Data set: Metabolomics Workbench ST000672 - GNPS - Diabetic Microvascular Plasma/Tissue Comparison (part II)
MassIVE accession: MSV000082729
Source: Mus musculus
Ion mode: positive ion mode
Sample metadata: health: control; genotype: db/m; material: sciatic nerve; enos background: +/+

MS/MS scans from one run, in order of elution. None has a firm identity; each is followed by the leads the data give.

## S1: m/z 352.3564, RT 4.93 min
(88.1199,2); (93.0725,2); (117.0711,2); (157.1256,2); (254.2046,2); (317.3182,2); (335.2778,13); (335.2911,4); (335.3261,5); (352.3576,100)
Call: Fragments with one fitting formula: 117.0711 C9H9+.

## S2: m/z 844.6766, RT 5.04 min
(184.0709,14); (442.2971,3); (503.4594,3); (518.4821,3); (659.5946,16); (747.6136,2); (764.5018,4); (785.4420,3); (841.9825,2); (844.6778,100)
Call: Probably PC 40:1, C48H94NO8P, as [M+H]+.

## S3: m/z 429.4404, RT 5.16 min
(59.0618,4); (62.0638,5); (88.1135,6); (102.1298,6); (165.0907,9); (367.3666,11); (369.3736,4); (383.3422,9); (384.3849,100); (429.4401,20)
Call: Precursor loses C2H7N to 384.3849. Ranked ion formulas (unconfirmed): C26H57N2O2+ (score 0.25, explains 37%).

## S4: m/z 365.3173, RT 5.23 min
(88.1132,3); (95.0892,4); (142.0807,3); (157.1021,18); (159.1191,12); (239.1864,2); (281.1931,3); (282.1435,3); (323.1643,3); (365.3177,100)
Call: Fragments with one fitting formula: 157.1021 C12H13+, 88.1132 C5H14N+.

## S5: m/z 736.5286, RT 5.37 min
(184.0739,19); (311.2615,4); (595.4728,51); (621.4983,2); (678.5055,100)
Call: Ranked ion formulas (unconfirmed): C40H75NNaO9+ (score 0.12, explains 100%); C49H70NO4+ (score 0.09, explains 94%).

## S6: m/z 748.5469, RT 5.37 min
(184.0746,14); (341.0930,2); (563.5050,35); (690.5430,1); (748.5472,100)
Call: Probably PS O-34:1, C40H78NO9P, as [M+H]+. Estimated probability 0.74.
Fragment ions: 184.0746 C5H15NO4P+ | 563.5050 C36H67O4+ (C4H12NO5P lost) | 748.5472 C40H79NO9P+ (precursor)

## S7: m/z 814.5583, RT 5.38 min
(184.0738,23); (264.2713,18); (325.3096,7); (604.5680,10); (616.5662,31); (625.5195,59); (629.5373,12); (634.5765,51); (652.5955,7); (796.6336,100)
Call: Ion formula probably C44H81NO10P+. Class: Glycerophospholipids. Estimated probability 0.78.
Fragment ions: 184.0738 C5H15NO4P+ | 325.3096 C21H41O2+ | 604.5680 C39H74NO3+ | 616.5662 C40H74NO3+ (C4H7O7P lost) | 629.5373 C37H73O7+ (C7H8NO3P lost) | 634.5765 C40H76NO4+ (C4H5O6P lost)

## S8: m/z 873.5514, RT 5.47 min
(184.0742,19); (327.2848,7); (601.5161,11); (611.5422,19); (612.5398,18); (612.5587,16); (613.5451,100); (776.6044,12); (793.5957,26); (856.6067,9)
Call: Probably PI 37:4, C46H81O13P, as [M+H]+. This scan alone may not settle the call. Estimated probability 0.75.
Fragment ions: 184.0742 C9H12O4+• | 611.5422 C41H71O3+

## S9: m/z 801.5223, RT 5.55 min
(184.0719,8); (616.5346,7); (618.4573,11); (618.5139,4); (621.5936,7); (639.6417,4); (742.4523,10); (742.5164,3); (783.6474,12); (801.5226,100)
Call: Ion formula probably C44H76NNaO8P+. The selected precursor is its M+1 isotope peak. Estimated probability 0.57.

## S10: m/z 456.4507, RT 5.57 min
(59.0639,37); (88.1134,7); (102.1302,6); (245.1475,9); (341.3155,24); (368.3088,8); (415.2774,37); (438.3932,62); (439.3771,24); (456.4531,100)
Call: Fragments with one fitting formula: 88.1134 C5H14N+.

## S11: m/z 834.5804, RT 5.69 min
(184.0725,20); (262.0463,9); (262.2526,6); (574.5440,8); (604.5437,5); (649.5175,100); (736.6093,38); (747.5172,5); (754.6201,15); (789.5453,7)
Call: Probably SHexCer 38:2;O2, C44H83NO11S, as [M+H]+. Estimated probability 0.71.
Fragment ions: 184.0725 C9H12O4+• | 262.2526 C18H32N+ | 574.5440 C34H72NO5+ | 649.5175 C43H69O4+ (CH15NO7S lost) | 736.6093 C44H82NO7+ (H2O4S lost) | 754.6201 C44H84NO8+ (SO3 lost)

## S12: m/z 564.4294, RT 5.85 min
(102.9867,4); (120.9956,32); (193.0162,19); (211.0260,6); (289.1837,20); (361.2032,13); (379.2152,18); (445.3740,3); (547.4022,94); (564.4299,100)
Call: Tentatively Propanoic acid, 3,3'-sulfonylbis-, didodecyl ester, CCCCCCCCCCCCOC(=O)CCS(=O)(=O)CCC(=O)OCCCCCCCCCCCC or a related isomer (C30H58O6S, [M+NH4]+). Estimated probability 0.61.
Chance of each structure for C30H58O6S [M+NH4]+: Propanoic acid, 3,3'-sulfonylbis-, didodecyl ester, CCCCCCCCCCCCOC(=O)CCS(=O)(=O)CCC(=O)OCCCCCCCCCCCC, p=0.61 | not listed, p=0.39
Fragment ions: 120.9956 C3H5O3S+ | 193.0162 C6H9O5S+ | 211.0260 C6H11O6S+ | 289.1837 C15H29O3S+ | 379.2152 C18H35O6S+ (C12H27N lost) | 547.4022 C30H59O6S+ (NH3 lost) | 564.4299 C30H62NO6S+ (precursor)

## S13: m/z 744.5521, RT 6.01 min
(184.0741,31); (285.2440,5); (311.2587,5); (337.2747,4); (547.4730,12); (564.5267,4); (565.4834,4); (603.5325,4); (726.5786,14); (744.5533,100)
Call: Ion formula probably C41H79NO8P+. Estimated probability 0.84.
Fragment ions: 184.0741 C5H15NO4P+ | 285.2440 C17H33O3+ | 311.2587 C19H35O3+ | 337.2747 C21H37O3+ | 547.4730 C35H63O4+ (C6H16NO4P lost) | 565.4834 C35H65O5+ (C6H14NO3P lost) | 603.5325 C39H71O4+ (C2H8NO4P lost) | 744.5533 C41H79NO8P+ (precursor)

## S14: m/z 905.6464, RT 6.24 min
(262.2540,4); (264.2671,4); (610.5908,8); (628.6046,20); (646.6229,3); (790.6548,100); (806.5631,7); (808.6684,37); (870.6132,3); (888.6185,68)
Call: A weak lead: SHexCer 42:3;O2, C48H89NO11S, [M+NH4]+. Estimated probability 0.54.
Fragment ions: 262.2540 C18H32N+ | 806.5631 C46H80NO8S+ (C2H13NO3 lost) | 808.6684 C48H90NO8+ (H3NO3S lost) | 888.6185 C48H90NO11S+ (NH3 lost)

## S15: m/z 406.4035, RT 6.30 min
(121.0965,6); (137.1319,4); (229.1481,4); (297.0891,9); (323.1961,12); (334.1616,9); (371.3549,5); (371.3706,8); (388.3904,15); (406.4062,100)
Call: Ion formula probably C27H52NO+.

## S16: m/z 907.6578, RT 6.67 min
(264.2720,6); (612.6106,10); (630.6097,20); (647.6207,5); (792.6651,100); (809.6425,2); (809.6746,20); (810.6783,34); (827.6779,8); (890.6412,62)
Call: Likely formula C48H91NO11S ([M+NH4]+, ion C48H95N2O11S+). Class: Sphingolipids. This scan alone may not settle the call. Estimated probability 0.84.
Fragment ions: 809.6746 C45H93O11+ (C3H2N2S lost) | 810.6783 C48H92NO8+ (H3NO3S lost) | 827.6779 C47H91N2O9+ (CH4O2S lost) | 890.6412 C48H92NO11S+ (NH3 lost)

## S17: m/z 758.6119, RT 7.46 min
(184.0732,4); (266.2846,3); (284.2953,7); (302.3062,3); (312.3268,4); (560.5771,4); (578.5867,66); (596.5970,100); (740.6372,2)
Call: Ranked ion formulas (unconfirmed): C43H84NO9+ (score 0.66, explains 95%). Top candidate: [M+H]+ of C43H83NO9. Under C43H84NO9+: fragments: 596.5970 C38H78NO3+, 578.5867 C38H76NO2+, 312.3268 C20H42NO+, 284.2953 C18H38NO+.

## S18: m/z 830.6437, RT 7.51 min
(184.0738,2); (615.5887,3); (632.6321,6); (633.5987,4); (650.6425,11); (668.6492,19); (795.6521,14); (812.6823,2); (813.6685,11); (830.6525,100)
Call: Probably HexCer 42:3;O2, C48H89NO8, as [M+Na]+. This ion alone may not settle the call. Estimated probability 0.88.
Fragment ions: 184.0738 C10H11NNaO+ | 650.6425 C42H84NO3+ (C6H5NaO5 lost) | 830.6525 C48H89NNaO8+ (precursor)

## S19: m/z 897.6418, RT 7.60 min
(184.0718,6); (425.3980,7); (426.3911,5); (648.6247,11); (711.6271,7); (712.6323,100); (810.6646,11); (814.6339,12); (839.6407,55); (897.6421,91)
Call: Probably PS 44:4, C50H90NO10P, as [M+H]+. The selected precursor is its M+1 isotope peak. Estimated probability 0.71.

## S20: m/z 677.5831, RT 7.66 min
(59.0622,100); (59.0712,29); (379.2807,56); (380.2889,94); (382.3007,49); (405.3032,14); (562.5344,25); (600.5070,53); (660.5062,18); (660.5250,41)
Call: Ion formula probably C41H77N2O5+. This ion alone may not settle the call.

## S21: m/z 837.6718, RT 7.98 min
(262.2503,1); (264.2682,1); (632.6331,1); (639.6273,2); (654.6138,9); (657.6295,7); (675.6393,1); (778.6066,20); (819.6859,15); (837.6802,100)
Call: Ion formula probably C47H93N2NaO6P+. The selected precursor is its M+2 isotope peak. Estimated probability 0.53.

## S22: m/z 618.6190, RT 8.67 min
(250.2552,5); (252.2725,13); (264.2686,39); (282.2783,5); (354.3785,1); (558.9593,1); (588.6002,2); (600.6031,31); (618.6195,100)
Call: The ion is C41H80NO2+. Class: Sphingolipids. This scan alone may not settle the call. Estimated probability 0.96.
Fragment ions: 250.2552 C17H32N+ | 264.2686 C18H34N+ | 282.2783 C18H36NO+ | 618.6195 C41H80NO2+ (precursor)

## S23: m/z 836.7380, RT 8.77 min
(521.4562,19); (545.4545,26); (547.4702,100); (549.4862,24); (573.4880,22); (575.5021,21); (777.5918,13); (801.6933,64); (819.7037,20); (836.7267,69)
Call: Ion formula probably C51H98NO7+.
Fragment ions: 521.4562 C33H61O4+ | 547.4702 C35H63O4+ | 549.4862 C35H65O4+ | 575.5021 C37H67O4+ | 801.6933 C51H93O6+ (H2O + NH3 lost) | 819.7037 C51H95O7+ (NH3 lost) | 836.7267 C51H98NO7+ (precursor)

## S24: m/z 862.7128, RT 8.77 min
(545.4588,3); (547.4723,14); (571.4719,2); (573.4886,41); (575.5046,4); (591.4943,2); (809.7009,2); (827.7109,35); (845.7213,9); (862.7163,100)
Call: Probably HexCer 44:1;O2, C50H97NO8, as [M+Na]+. This ion alone may not settle the call. Estimated probability 0.87.
Fragment ions: 545.4588 C33H62NaO4+ | 571.4719 C35H64NaO4+ | 573.4886 C35H66NaO4+ | 591.4943 C35H68NaO5+ | 862.7163 C50H97NNaO8+ (precursor)

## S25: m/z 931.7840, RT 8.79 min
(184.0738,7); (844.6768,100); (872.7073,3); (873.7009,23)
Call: Likely formula C53H104NO8P ([M+NH4]+, ion C53H108N2O8P+). Estimated probability 0.85.
Fragment ions: 184.0738 C5H15NO4P+ | 844.6768 C48H95NO8P+ (C5H13N lost)

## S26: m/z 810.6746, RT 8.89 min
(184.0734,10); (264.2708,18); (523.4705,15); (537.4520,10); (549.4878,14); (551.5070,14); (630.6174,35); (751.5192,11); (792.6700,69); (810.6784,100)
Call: Precursor loses H2O to 792.6700, C6H12O6 to 630.6174. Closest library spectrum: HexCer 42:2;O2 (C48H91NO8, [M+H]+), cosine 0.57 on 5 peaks; too weak to name it.

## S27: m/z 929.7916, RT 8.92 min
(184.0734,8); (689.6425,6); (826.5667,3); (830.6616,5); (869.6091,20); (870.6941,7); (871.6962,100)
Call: The ion is C57H105N2O7+. This ion alone may not settle the call. Some main peaks are unassigned, so the spectrum may be mixed.

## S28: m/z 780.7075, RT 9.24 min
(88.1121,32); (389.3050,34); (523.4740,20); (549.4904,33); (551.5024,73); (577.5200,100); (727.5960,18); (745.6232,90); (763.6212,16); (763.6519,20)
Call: Ion formula probably C48H94NO6+. Estimated probability 0.87.
Fragment ions: 389.3050 C25H41O3+ | 523.4740 C33H63O4+ | 549.4904 C35H65O4+ | 551.5024 C35H67O4+ | 577.5200 C37H69O4+

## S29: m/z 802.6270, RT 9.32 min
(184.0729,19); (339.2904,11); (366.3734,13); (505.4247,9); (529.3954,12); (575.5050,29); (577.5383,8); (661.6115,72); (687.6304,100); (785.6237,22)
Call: Ion formula probably C45H89NO8P+. Estimated probability 0.56.
Fragment ions: 184.0729 C5H15NO4P+ | 339.2904 C21H39O3+ | 366.3734 C24H48NO+ | 505.4247 C32H57O4+ | 575.5050 C37H67O4+ | 661.6115 C43H81O4+ (C2H8NO4P lost)

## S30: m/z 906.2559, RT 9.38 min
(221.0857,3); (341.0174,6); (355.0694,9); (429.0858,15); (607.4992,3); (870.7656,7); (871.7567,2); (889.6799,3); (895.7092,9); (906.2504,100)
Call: Reads as siloxane background ion. This scan alone may not settle the call. Estimated probability 0.93.

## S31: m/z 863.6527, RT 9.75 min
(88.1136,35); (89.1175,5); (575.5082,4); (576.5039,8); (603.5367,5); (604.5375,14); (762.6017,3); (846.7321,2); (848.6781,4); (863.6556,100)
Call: The ion is C53H92KO6+. This ion alone may not settle the call.

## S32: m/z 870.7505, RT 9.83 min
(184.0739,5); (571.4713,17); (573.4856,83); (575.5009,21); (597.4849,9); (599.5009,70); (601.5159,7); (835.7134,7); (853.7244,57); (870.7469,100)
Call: Ion formula probably C55H98NO6+.

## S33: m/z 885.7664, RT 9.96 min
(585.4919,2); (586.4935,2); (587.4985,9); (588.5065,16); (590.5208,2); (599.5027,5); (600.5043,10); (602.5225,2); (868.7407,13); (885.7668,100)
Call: Ion formula probably C55H101N2O6+. This ion alone may not settle the call. Estimated probability 0.67.
Fragment ions: 585.4919 C38H65O4+ | 587.4985 C33H67N2O6+ | 600.5043 C38H66NO4+ | 868.7407 C55H98NO6+ (NH3 lost) | 885.7668 C55H101N2O6+ (precursor)

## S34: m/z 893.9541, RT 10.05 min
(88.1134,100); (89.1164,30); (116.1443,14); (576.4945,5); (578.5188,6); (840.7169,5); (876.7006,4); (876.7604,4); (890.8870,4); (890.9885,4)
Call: Fragments with one fitting formula: 116.1443 C7H18N+, 88.1134 C5H14N+.
